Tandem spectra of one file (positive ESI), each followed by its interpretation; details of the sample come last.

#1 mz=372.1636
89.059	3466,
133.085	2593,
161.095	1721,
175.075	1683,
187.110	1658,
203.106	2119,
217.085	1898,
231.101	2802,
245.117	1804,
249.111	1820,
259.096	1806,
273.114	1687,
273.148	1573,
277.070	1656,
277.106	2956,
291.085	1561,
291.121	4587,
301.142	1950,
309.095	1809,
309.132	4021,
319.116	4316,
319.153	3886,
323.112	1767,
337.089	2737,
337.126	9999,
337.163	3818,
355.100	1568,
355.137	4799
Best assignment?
Fragments with one fitting formula: 133.085 C6H13O3+, 89.059 C4H9O2+. Often a marker: 133.085 (polyethylene glycol unit), 89.059 (polyethylene glycol unit); isomers are possible. Formula: undetermined. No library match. Elutes at 4.2 min.

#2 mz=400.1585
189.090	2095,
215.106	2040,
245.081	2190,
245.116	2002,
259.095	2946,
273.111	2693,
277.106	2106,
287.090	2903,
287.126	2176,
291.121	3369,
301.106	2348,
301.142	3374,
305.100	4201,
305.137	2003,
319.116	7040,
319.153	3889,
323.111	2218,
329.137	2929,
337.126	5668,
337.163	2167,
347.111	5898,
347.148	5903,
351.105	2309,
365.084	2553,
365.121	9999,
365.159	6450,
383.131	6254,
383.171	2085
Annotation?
Formula: undetermined. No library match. Elutes at 4.2 min.

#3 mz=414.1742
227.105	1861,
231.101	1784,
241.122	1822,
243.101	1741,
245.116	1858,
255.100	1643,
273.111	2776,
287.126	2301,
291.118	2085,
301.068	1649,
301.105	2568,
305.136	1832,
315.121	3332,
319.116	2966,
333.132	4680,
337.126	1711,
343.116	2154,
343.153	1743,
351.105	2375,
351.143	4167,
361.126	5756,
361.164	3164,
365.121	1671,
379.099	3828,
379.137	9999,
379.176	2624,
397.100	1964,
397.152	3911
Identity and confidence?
Formula: undetermined. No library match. Elutes at 4.2 min.

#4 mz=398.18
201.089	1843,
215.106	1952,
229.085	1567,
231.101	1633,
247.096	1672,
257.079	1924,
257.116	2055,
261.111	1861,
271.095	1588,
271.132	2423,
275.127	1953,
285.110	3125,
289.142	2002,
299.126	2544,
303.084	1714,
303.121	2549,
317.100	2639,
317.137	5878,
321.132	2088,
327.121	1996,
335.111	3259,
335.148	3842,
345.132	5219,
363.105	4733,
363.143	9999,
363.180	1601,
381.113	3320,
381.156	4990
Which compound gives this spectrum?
Formula: undetermined. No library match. Elutes at 4.2 min.

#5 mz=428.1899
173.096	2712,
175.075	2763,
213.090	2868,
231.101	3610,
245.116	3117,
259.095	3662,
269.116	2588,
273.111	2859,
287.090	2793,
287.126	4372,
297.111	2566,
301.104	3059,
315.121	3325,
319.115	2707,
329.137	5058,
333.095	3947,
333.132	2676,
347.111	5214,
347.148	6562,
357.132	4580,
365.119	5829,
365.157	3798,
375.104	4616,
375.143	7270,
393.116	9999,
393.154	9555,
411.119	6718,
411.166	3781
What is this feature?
Formula: undetermined. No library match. Elutes at 4.3 min.

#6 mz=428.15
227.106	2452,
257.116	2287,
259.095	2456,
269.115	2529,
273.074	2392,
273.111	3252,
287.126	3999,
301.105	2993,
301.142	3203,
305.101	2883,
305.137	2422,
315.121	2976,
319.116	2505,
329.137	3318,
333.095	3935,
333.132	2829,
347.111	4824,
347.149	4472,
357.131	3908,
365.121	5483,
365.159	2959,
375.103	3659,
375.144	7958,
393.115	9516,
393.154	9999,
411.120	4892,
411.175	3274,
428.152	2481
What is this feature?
Formula: undetermined. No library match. Elutes at 4.3 min.

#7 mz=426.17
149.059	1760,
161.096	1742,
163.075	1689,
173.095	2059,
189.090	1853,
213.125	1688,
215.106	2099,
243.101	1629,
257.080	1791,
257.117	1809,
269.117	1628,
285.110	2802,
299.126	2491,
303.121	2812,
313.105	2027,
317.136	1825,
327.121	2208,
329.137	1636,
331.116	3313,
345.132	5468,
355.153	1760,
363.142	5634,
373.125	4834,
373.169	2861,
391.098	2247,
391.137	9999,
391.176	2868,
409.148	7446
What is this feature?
Formula: undetermined. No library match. Elutes at 4.3 min.

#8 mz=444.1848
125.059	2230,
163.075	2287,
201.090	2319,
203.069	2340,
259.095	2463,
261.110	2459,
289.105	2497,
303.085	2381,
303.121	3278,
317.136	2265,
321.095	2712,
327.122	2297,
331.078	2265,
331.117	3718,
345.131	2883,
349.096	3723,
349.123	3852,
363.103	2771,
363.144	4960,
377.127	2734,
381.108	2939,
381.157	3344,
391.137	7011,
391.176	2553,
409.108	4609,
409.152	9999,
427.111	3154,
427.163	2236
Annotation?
Fragments with one fitting formula: 125.059 C7H9O2+. Formula: undetermined. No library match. Elutes at 4.3 min.

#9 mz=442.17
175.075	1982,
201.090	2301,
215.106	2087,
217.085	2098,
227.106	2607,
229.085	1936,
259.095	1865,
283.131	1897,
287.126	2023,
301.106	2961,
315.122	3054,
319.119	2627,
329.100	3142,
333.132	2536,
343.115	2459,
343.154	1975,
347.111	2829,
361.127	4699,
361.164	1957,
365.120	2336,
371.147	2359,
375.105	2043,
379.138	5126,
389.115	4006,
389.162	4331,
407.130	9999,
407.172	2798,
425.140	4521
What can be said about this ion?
Formula: undetermined. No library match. Elutes at 4.3 min.

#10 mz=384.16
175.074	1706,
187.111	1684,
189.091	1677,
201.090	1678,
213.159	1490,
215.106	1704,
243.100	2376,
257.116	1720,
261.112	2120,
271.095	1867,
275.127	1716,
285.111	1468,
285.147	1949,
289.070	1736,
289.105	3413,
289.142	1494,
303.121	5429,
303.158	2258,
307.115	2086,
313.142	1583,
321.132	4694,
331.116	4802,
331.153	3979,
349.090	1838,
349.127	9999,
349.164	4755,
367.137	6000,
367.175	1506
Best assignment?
Formula: undetermined. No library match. Elutes at 4.3 min.

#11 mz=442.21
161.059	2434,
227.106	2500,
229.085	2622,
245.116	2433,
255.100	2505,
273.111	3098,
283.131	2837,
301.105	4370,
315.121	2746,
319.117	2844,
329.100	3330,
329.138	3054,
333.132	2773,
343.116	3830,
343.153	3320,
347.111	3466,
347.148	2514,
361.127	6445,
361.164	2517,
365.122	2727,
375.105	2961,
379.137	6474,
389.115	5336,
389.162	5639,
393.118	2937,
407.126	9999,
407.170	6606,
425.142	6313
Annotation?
Reads as calcium adduct ion (CaC17H39N2O6Cl+). Estimated probability 0.62. Elutes at 4.3 min.

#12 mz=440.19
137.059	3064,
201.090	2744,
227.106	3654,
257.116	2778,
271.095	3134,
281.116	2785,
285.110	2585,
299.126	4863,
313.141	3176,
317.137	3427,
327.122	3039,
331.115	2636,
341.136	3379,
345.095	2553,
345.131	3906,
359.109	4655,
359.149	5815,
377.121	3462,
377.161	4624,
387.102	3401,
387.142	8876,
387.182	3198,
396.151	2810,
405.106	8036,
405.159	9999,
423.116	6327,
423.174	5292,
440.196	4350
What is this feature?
Formula: undetermined. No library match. Elutes at 4.3 min.

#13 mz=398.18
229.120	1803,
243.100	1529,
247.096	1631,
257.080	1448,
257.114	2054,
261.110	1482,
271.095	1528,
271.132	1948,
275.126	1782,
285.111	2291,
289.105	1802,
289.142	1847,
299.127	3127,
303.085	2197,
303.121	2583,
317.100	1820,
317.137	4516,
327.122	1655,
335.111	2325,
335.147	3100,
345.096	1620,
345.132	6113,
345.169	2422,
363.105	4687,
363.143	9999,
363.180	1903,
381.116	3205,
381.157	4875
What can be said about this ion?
Formula: undetermined. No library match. Elutes at 4.4 min.

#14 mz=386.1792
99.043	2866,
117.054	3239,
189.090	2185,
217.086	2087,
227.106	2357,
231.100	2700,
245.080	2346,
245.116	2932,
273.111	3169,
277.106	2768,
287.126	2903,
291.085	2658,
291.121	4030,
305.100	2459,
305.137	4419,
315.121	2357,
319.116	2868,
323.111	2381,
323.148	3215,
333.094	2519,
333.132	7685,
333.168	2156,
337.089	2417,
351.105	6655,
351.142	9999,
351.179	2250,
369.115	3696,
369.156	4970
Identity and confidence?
Fragments with one fitting formula: 117.054 C5H9O3+, 99.043 C5H7O2+. Formula: undetermined. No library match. Elutes at 4.4 min.

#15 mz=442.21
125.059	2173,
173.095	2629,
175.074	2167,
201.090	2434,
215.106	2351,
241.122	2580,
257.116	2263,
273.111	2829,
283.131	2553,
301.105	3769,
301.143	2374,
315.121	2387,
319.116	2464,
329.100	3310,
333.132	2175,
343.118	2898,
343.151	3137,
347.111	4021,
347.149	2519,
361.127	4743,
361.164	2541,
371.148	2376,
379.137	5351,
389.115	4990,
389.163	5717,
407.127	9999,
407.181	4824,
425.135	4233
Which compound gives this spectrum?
Reads as calcium adduct ion (CaC17H39N2O6Cl+). Estimated probability 0.62. Elutes at 4.4 min.

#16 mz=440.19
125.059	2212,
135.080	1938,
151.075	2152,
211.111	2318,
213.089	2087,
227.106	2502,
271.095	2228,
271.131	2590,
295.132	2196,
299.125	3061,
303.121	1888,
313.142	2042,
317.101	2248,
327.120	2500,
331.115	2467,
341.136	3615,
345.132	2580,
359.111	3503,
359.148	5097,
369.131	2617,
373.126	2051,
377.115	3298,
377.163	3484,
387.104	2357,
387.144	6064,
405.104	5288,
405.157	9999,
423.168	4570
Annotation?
Fragments with one fitting formula: 135.080 C9H11O+, 125.059 C7H9O2+. Formula: undetermined. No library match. Elutes at 4.4 min.

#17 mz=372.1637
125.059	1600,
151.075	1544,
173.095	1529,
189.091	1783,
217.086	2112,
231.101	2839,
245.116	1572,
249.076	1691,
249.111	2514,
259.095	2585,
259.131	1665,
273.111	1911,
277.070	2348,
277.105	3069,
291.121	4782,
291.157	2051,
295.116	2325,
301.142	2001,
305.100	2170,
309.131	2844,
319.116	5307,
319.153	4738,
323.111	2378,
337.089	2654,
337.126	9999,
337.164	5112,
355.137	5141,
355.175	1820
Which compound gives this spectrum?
Fragments with one fitting formula: 151.075 C9H11O2+, 125.059 C7H9O2+. Formula: undetermined. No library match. Elutes at 4.4 min.

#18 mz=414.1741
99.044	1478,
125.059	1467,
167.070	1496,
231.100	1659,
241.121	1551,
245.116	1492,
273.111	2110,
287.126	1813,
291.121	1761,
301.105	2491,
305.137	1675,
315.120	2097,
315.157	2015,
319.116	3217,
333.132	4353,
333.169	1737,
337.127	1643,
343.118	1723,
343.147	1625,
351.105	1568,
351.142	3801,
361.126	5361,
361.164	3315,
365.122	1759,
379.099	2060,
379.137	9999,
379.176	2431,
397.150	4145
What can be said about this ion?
Fragments with one fitting formula: 125.059 C7H9O2+, 99.044 C5H7O2+. Formula: undetermined. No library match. Elutes at 4.4 min.

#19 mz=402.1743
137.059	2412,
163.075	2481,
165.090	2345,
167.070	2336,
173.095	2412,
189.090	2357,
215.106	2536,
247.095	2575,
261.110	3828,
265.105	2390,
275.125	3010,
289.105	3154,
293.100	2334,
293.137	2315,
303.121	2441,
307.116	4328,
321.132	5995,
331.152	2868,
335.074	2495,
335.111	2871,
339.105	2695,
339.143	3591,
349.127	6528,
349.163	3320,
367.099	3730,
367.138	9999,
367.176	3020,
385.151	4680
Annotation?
Fragments with one fitting formula: 167.070 C9H11O3+. Formula: undetermined. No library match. Elutes at 4.4 min.

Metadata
Source given for the study: environmental samples
Instrument: Q Exactive
Sample: setting: Amazon rain-forest soil; material: soil dissolved organic matter; method: C18 reverse phase, positive mode, Q Exactive; extract: solid phase extraction (PPL), methanol
Study: Soil DOM
